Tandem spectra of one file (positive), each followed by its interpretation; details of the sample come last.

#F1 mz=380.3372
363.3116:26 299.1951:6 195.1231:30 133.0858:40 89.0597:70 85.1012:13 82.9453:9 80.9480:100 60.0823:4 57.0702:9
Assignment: Main product ions: 363.3116 C20H43O5+, 195.1231 C8H19O5+. Ion formula C20H46NO5+; adduct and structure open. Class: Organooxygen compounds. Confidence 0.98. Eluted at 550 s.

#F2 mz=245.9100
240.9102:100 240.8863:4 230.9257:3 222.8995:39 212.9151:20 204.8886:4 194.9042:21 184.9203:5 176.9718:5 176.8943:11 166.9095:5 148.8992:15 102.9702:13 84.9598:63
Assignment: Likely inorganic or metal-containing ion. Confidence 0.80. Eluted at 623 s.

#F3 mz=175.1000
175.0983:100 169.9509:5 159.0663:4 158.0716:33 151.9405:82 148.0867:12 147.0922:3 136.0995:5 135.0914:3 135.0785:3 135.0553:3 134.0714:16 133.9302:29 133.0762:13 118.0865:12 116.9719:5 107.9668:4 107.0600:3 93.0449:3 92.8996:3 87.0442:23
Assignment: No confident match or formula. Eluted at 586 s.

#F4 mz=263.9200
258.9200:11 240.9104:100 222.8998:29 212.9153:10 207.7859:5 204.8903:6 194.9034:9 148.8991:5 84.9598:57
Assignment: Likely inorganic or metal-containing ion. Confidence 0.80. Eluted at 634 s.

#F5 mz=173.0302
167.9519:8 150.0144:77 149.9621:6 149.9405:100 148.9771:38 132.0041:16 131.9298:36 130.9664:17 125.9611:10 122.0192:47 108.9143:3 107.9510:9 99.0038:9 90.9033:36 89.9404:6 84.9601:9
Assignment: Likely inorganic or metal-containing ion. This scan alone may not settle the call. Confidence 0.78. Eluted at 689 s.

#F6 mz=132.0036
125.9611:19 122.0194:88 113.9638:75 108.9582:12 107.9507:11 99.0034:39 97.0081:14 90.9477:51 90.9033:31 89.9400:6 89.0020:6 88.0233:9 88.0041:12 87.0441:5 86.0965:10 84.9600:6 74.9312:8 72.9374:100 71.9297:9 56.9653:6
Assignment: No annotation. Eluted at 688 s.

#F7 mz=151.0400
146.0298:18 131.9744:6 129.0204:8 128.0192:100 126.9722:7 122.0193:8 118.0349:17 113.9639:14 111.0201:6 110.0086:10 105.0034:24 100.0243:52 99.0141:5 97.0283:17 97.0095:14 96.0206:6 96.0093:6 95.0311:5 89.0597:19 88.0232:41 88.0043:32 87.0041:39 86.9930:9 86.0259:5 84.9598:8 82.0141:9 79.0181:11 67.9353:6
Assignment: Precursor loses 3 H2O to 97.0095. Small ions: 89.0597 C4H9O2+, 79.0181 C5H3O+. Possible markers: 89.0597 (polyethylene glycol unit). Eluted at 618 s.

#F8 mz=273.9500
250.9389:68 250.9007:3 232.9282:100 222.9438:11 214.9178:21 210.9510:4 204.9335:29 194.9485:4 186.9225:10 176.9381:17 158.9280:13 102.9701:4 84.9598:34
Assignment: Likely inorganic or metal-containing ion. Confidence 0.80. Eluted at 615 s.

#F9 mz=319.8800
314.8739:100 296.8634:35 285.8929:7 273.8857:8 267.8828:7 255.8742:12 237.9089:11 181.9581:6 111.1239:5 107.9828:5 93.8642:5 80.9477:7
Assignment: Likely inorganic or metal-containing ion. Confidence 0.80. Eluted at 641 s.

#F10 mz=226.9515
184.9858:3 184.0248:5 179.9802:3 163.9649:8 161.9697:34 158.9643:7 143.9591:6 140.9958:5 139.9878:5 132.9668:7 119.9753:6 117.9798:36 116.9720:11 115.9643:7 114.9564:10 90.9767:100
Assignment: Likely inorganic or metal-containing ion. Confidence 0.80. Eluted at 591 s.

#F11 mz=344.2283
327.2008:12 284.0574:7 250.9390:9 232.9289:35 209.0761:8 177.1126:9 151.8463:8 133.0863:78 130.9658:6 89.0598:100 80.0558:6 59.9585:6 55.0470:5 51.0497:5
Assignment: [M+NH4]+ of C14H30O8; best candidate, uncertain: heptaethylene glycol, OCCOCCOCCOCCOCCOCCOCCO. Another ion of the same compound would help confirm this. Confidence 0.56. Eluted at 703 s.

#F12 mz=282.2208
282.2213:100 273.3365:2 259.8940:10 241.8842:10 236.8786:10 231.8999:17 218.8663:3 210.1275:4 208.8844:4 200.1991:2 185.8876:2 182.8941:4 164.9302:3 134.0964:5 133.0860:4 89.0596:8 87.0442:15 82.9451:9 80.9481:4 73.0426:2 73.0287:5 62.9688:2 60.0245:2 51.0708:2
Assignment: Small ions: 134.0964 C9H12N+, 73.0287 C3H5O2+. Eluted at 569 s.

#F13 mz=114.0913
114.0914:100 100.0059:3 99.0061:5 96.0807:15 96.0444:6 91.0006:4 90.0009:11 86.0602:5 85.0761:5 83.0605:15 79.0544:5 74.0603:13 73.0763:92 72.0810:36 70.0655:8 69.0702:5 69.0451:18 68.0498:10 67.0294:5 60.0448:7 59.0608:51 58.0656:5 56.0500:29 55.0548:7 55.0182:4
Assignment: Main product ions: 96.0807 C6H10N+, 74.0603 C3H8NO+, 72.0810 C4H10N+, 70.0655 C4H8N+, 68.0498 C4H6N+, 56.0500 C3H6N+. Likely formula C6H11NO ([M+H]+, ion C6H12NO+). Eluted at 586 s.

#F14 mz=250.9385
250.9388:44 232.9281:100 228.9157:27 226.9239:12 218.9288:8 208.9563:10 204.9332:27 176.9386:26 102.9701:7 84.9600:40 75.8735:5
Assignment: Likely inorganic or metal-containing ion. Confidence 0.80. Eluted at 720 s.

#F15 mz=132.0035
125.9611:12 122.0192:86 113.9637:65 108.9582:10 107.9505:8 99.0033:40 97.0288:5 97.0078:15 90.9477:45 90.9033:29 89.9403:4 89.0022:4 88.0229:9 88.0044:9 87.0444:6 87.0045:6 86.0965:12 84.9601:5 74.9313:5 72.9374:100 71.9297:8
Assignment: Unknown. Eluted at 716 s.

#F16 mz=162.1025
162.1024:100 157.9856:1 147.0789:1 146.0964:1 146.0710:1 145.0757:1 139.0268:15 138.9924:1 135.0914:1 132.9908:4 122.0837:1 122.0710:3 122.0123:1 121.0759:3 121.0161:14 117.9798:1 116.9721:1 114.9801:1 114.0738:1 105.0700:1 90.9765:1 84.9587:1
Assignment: Tentative composition C9H12N3+. The call may need more than this one scan. Eluted at 590 s.

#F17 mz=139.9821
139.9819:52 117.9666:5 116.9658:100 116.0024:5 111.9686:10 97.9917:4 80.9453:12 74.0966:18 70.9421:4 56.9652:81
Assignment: Likely inorganic or metal-containing ion. Confidence 0.80. Eluted at 643 s.

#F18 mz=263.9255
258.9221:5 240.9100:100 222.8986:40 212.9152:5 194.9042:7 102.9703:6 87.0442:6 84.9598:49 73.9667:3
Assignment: Likely inorganic or metal-containing ion. Confidence 0.80. Eluted at 623 s.

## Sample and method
Acquired on: Q Exactive
Study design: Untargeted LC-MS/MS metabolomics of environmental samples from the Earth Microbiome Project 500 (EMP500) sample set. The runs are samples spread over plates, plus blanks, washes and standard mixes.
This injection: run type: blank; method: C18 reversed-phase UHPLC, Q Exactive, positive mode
Data set: EMP 500 Metabolomics
Keywords: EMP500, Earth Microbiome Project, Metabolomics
